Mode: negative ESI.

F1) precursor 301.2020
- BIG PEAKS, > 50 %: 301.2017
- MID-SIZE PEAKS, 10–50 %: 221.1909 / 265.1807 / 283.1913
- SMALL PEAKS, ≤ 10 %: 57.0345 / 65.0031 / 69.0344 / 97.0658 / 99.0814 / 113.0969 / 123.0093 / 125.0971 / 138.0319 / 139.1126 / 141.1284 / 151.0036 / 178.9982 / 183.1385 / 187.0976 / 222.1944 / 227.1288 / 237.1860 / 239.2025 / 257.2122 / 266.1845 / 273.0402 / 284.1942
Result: Tentatively xi-8-Hydroxyhexadecanedioic acid, O=C(O)CCCCCCCC(O)CCCCCCC(=O)O or a related isomer (C16H30O5, [M-H]-). Class: Fatty Acyls. CE 27.5.
Fragment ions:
57.0345 C3H5O-
97.0658 C6H9O-
113.0969 C7H13O-
125.0971 C8H13O-
187.0976 C9H15O4-
221.1909 C15H25O-
227.1288 C12H19O4-
239.2025 C15H27O2-
265.1807 C16H25O3-
283.1913 C16H27O4-
301.2017 C16H29O5- (precursor)
Candidates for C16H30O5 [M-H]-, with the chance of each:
xi-8-Hydroxyhexadecanedioic acid, O=C(O)CCCCCCCC(O)CCCCCCC(=O)O 0.34
xi-7-Hydroxyhexadecanedioic acid, O=C(O)CCCCCCCCC(O)CCCCCC(=O)O 0.08
5-hydroxyhexadecanedioic acid, O=C(O)CCCCCCCCCCC(O)CCCC(=O)O 0.05
other 0.53

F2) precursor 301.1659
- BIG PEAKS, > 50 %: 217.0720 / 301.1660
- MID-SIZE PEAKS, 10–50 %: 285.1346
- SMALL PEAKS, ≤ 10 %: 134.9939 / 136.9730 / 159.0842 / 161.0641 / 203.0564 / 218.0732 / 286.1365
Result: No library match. Ranked ion formulas (unconfirmed): C15H25O6- (score 0.86, explains 60%). Top candidate: [M-H]- of C15H26O6. Under C15H25O6-: fragment formulas: 285.1346 C14H21O6-, 217.0720 C9H13O6-, 203.0564 C8H11O6-, 134.9939 C3H3O6-. CE 27.5.

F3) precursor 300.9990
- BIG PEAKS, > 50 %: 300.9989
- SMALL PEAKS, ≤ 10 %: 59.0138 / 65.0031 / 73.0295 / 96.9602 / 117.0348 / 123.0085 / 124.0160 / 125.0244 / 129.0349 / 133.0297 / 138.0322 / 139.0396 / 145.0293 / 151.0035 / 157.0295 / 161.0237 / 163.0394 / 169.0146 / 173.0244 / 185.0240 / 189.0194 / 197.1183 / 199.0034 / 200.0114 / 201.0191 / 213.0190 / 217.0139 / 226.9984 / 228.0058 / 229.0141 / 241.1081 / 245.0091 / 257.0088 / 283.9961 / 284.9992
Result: Composition C14H5O8-; not identified further. CE 27.5.

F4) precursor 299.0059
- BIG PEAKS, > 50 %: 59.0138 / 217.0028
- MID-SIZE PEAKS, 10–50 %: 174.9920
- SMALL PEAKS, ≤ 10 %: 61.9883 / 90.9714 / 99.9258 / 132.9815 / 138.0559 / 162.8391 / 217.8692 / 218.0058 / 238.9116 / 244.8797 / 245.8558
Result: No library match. No formula scored well. Fragments with one fitting formula: 59.0138 C2H3O2-. CE 27.5.

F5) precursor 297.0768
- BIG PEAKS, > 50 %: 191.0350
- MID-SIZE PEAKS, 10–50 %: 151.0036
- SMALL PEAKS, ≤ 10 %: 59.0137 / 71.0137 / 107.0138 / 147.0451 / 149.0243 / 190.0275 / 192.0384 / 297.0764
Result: Tentatively 5,7-dihydroxy-2-[2-(4-hydroxyphenyl)ethyl]chromen-4-one, O=c1cc(CCc2ccc(O)cc2)oc2cc(O)cc(O)c12 or a related isomer (C17H14O5, [M-H]-). Class: Benzopyrans. CE 27.5.
Fragment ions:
59.0137 C2H3O2-
147.0451 C9H7O2-
149.0243 C8H5O3-
191.0350 C10H7O4-
297.0764 C17H13O5- (precursor)
Candidates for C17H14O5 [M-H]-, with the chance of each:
5,7-dihydroxy-2-[2-(4-hydroxyphenyl)ethyl]chromen-4-one, O=c1cc(CCc2ccc(O)cc2)oc2cc(O)cc(O)c12 0.39
other 0.61

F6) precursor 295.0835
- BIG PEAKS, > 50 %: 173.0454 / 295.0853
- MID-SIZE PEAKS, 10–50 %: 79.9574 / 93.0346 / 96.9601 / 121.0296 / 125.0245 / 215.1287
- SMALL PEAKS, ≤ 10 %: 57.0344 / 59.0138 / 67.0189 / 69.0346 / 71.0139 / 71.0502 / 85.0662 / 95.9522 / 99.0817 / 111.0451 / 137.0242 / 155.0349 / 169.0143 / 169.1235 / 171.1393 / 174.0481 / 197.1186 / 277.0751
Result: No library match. No formula scored well. Fragments with one fitting formula: 137.0242 C7H5O3-, 125.0245 C6H5O3-, 111.0451 C6H7O2-, 93.0346 C6H5O-, 71.0502 C4H7O-, 71.0139 C3H3O2-, 67.0189 C4H3O-, 59.0138 C2H3O2-, 57.0344 C3H5O-. Commonly read as 93.0346 (phenolate), though other structures fit. CE 27.5.

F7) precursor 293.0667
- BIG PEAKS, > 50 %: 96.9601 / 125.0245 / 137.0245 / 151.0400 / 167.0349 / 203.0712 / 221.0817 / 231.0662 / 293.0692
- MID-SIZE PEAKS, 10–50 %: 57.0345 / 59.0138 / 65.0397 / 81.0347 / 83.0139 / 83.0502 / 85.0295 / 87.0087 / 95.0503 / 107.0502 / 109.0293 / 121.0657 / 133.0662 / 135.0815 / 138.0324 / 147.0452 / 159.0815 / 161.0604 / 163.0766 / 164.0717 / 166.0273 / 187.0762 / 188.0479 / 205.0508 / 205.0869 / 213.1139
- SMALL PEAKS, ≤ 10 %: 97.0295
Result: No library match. No formula scored well. Fragments with one fitting formula: 135.0815 C9H11O-, 125.0245 C6H5O3-, 121.0657 C8H9O-, 109.0293 C6H5O2-, 107.0502 C7H7O-, 97.0295 C5H5O2-, 95.0503 C6H7O-, 87.0087 C3H3O3-, 85.0295 C4H5O2-, 83.0502 C5H7O-, 83.0139 C4H3O2-, 81.0347 C5H5O-, 65.0397 C5H5-, 59.0138 C2H3O2-, 57.0345 C3H5O-. CE 27.5.

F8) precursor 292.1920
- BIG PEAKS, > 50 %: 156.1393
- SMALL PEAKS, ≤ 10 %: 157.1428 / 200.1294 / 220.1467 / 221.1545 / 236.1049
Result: Likely Nonivamide, CCCCCCCCC(=O)NCc1ccc(O)c(OC)c1 (C17H27NO3, [M-H]-). Class: Phenols. CE 27.5.
Fragment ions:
156.1393 C9H18NO-
200.1294 C10H18NO3-
221.1545 C14H21O2-
Candidates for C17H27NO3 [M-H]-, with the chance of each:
Nonivamide, CCCCCCCCC(=O)NCc1ccc(O)c(OC)c1 0.74
Nordihydrocapsaicin, COc1cc(CNC(=O)CCCCCC(C)C)ccc1O 0.16
other 0.10

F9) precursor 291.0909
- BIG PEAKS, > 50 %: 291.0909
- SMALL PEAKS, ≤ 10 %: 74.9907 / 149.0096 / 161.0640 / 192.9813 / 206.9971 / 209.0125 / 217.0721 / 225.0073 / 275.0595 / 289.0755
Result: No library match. Ranked ion formulas (unconfirmed): C12H19O6S- (score 0.81, explains 94%). Top candidate: [M-H]- of C12H20O6S. Under C12H19O6S-: assigned ions: 275.0595 C11H15O6S-, 217.0721 C9H13O6-, 209.0125 C6H9O6S-, 206.9971 C6H7O6S-, 192.9813 C5H5O6S-, 161.0640 C7H13O2S-, 149.0096 C4H5O6-, 74.9907 C2H3OS-. CE 27.5.

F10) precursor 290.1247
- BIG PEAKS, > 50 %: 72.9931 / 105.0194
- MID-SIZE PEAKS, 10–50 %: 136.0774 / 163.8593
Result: Best ion formula, uncertain: C12H20NO7-. CE 27.5.
Fragment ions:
72.9931 C2HO3-
105.0194 C3H5O4-
136.0774 C8H10NO-

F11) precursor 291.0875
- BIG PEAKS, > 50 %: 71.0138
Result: Likely formula C15H16O6 ([M-H]-, ion C15H15O6-). CE 27.5.
Fragment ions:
71.0138 C3H3O2-

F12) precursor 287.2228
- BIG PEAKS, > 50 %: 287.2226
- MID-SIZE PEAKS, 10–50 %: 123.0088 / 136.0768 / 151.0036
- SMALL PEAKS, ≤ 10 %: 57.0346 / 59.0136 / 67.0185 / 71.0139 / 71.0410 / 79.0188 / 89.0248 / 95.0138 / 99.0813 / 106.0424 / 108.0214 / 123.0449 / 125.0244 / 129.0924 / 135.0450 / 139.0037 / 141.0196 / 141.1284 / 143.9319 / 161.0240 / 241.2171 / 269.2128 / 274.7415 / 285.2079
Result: Composition C16H31O4-; not identified further. CE 27.5.

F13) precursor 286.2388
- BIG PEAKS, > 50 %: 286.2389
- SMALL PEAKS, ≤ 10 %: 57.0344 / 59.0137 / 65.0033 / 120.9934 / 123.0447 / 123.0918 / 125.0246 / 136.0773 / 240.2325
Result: Best ion formula, uncertain: C16H32NO3-. CE 27.5.

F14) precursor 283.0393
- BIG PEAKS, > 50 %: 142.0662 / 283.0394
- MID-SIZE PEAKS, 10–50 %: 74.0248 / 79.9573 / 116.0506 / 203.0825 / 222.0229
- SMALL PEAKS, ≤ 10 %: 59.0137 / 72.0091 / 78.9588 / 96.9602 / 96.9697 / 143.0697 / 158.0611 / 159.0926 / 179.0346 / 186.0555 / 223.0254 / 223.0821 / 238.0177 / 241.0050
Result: [M-H]- of C11H12N2O5S; best candidate, uncertain: 2-amino-3-(1-sulfoindol-3-yl)propanoic acid, NC(Cc1cn(S(=O)(=O)O)c2ccccc12)C(=O)O. CE 27.5.
Fragment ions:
59.0137 C2H3O2-
72.0091 C2H2NO2-
74.0248 C2H4NO2-
96.9602 HO4S-
116.0506 C8H6N-
142.0662 C10H8N-
159.0926 C10H11N2-
179.0346 C9H7O4-
203.0825 C11H11N2O2-
222.0229 C10H8NO3S-
238.0177 C10H8NO4S-
283.0394 C11H11N2O5S- (precursor)
Candidates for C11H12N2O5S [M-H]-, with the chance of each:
2-amino-3-(1-sulfoindol-3-yl)propanoic acid, NC(Cc1cn(S(=O)(=O)O)c2ccccc12)C(=O)O 0.67
2-amino-3-(2-sulfo-1H-indol-3-yl)propanoic acid, NC(Cc1c(S(=O)(=O)O)[nH]c2ccccc12)C(=O)O 0.05
other 0.28

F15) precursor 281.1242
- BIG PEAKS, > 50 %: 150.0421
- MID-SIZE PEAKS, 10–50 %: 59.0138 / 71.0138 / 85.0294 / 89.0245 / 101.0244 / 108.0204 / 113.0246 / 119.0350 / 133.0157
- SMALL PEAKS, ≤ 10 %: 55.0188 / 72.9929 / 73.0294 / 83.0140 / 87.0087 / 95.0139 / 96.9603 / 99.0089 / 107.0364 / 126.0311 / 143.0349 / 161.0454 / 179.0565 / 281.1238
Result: Likely formula C11H22O8 ([M-H]-, ion C11H21O8-). CE 27.5.

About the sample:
Organism listed for the study: Calliandra haematocephala
Instrument: Q Exactive
Title: Reference metabolome of Calliandra haematocephala, several tissues, redundant spectra removed
